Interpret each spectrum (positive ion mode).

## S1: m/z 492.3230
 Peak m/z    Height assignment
 251.0465        48 C12H12O4P+
 252.0499         6
 307.1090        63 C16H20O4P+ (loss of C12H27N)
 308.1125        14
 363.1716       100 C20H28O4P+ (loss of C8H19N)
 364.1750        26
 419.2342        39 C24H36O4P+ (loss of C4H11N)
 420.2376        13
 475.2968        16 C28H44O4P+ (loss of NH3)
 476.3003         6
[M+NH4]+ of C28H43O4P; best candidate, uncertain: bis(2,4-ditert-butylphenyl) hydrogen phosphate, CC(C)(C)c1ccc(OP(=O)(O)Oc2ccc(C(C)(C)C)cc2C(C)(C)C)c(C(C)(C)C)c1. Class: Organic phosphoric acids and derivatives. Estimated probability 0.64. Elutes at 6.4 min.
Structure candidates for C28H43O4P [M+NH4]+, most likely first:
bis(2,4-ditert-butylphenyl) hydrogen phosphate, CC(C)(C)c1ccc(OP(=O)(O)Oc2ccc(C(C)(C)C)cc2C(C)(C)C)c(C(C)(C)C)c1: 64%
bis(2,6-ditert-butylphenyl) hydrogen phosphate, CC(C)(C)c1cccc(C(C)(C)C)c1OP(=O)(O)Oc1c(C(C)(C)C)cccc1C(C)(C)C: 4%
bis(3,5-ditert-butylphenyl) hydrogen phosphate, CC(C)(C)c1cc(OP(=O)(O)Oc2cc(C(C)(C)C)cc(C(C)(C)C)c2)cc(C(C)(C)C)c1: 3%
other: 29%

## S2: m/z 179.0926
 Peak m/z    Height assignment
  95.0608        25 C5H7N2+ (loss of C3H4N2O)
  96.0561         9 C4H6N3+ (loss of C4H5NO)
  97.0764        13 C5H9N2+ (loss of C3H2N2O)
 110.0716        19 C5H8N3+ (loss of C3H3NO)
 111.0918        11 C6H11N2+ (loss of C2N2O)
 112.0873        16 C5H10N3+ (loss of C3HNO)
 116.9722        11
 120.0557         8 C6H6N3+ (loss of C2H5NO)
 122.0715        11 C6H8N3+ (loss of C2H3NO)
 136.0869        23 C7H10N3+ (loss of HNCO)
 137.0821       100 C6H9N4+ (loss of C2H2O)
 137.1060         8
 138.1024        26
 139.0615        12 C5H7N4O+ (loss of C3H4)
 139.0976        13
 161.0821         8 C8H9N4+ (loss of H2O)
 162.1025        11
 179.0928        22 precursor
C8H11N4O+; most likely C8H10N4O as [M+H]+. No structure assigned. Estimated probability 0.83. Elutes at 6.5 min.

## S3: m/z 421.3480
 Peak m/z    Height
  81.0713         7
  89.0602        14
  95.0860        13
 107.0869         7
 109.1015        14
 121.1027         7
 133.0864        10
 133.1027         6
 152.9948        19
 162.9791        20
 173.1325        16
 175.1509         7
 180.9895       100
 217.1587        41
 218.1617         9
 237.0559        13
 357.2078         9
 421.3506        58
Small ions: 173.1325 C13H17+, 109.1015 C8H13+, 95.0860 C7H11+, 89.0602 C4H9O2+. Elutes at 6.4 min.

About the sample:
Listed for the study as a whole: Homo sapiens, environmental samples
Acquired on: Orbitrap (Q-Exactive)
Study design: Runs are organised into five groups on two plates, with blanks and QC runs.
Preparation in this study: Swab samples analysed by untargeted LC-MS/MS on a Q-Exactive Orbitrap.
Material: swab
